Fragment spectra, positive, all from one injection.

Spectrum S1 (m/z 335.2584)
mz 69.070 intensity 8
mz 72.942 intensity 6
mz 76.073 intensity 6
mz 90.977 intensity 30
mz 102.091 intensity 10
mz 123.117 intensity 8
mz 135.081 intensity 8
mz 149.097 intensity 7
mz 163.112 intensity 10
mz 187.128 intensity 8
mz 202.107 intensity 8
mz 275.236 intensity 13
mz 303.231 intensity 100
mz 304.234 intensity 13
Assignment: Best ion formula, uncertain: C21H35O3+. Retention time: 6.6 min.
Annotated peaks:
  69.070: C5H9+
  123.117: C9H15+
  135.081: C9H11O+
  163.112: C11H15O+ (loss of C10H20O2)
  275.236: C19H31O+ (loss of C2H4O2)
  303.231: C20H31O2+ (loss of CH4O)

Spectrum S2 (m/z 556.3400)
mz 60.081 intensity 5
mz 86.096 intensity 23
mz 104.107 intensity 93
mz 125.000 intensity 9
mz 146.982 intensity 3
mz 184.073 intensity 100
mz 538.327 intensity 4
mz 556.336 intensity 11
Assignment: A weak lead: LPC 21:5, C29H50NO7P, [M+H]+. Retention time: 6.0 min.
Annotated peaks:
  60.081: C3H10N+
  86.096: C5H12N+
  104.107: C5H14NO+
  125.000: C2H6O4P+
  184.073: C5H15NO4P+
  556.336: C29H51NO7P+ (precursor)

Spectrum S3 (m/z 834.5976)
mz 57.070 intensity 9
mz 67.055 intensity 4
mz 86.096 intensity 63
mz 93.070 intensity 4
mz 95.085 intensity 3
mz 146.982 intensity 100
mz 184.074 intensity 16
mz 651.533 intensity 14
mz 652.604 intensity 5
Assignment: Best ion formula, uncertain: C46H86NNaO8P+. Class: Glycerophospholipids. Retention time: 7.5 min.
Annotated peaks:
  57.070: C4H9+
  86.096: C5H12N+
  146.982: C2H5NaO4P+

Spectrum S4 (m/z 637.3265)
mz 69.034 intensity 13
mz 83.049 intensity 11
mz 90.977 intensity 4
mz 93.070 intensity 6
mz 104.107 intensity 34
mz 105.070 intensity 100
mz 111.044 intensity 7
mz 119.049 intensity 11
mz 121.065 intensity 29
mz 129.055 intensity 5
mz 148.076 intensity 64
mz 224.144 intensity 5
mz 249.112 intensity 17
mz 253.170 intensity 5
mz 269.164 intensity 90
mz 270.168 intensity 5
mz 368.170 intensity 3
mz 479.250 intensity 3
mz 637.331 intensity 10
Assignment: Small ions: 129.055 C6H9O3+, 121.065 C8H9O+, 111.044 C6H7O2+, 105.070 C8H9+, 104.107 C5H14NO+, 93.070 C7H9+, 83.049 C5H7O+, 69.034 C4H5O+. Tentative formulas, best first: C31H49N4O8S+ (score 0.12, explains 95%); C39H45N2O6+ (score 0.10, explains 88%). Retention time: 7.6 min.

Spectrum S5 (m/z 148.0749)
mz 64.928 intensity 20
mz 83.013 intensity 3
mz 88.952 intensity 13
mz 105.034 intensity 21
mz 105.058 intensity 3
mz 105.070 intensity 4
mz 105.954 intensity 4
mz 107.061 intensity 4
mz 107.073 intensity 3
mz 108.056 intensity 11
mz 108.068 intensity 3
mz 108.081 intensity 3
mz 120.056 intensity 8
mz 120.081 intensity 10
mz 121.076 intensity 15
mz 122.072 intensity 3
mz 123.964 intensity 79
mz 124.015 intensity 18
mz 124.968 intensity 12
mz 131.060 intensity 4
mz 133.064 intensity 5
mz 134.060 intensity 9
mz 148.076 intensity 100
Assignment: Mass differences fit CO to 120.081. Small ions: 120.081 C8H10N+, 120.056 C6H6N3+, 108.056 C5H6N3+, 105.070 C8H9+. Retention time: 5.6 min.

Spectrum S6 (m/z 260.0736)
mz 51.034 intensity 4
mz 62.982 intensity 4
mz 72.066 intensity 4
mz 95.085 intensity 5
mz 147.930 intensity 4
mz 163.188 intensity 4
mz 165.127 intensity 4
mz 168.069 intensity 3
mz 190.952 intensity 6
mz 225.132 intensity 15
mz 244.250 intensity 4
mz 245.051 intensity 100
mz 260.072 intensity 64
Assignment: Small ions: 95.085 C7H11+. Tentative formulas, best first: C14H14NO2S+ (score 0.44, explains 36%). Retention time: 5.7 min.

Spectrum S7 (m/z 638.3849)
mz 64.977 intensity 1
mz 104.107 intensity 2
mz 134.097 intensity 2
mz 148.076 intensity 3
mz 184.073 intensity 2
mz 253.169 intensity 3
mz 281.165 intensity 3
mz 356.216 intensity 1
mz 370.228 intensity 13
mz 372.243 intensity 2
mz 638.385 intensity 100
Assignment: Small ions: 134.097 C9H12N+, 104.107 C5H14NO+. Retention time: 7.0 min.

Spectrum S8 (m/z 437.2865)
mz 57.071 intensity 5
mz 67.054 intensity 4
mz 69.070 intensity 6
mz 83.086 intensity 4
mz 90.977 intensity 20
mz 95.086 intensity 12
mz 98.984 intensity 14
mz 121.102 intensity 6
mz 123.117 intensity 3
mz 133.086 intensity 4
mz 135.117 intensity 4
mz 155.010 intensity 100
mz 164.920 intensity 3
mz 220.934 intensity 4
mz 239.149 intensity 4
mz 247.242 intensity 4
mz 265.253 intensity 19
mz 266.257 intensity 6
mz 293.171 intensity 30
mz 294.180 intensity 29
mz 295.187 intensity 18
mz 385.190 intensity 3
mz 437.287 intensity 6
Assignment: Best ion formula, uncertain: C21H43NO6P+. The selected precursor is its M+1 isotope peak. Retention time: 7.4 min.
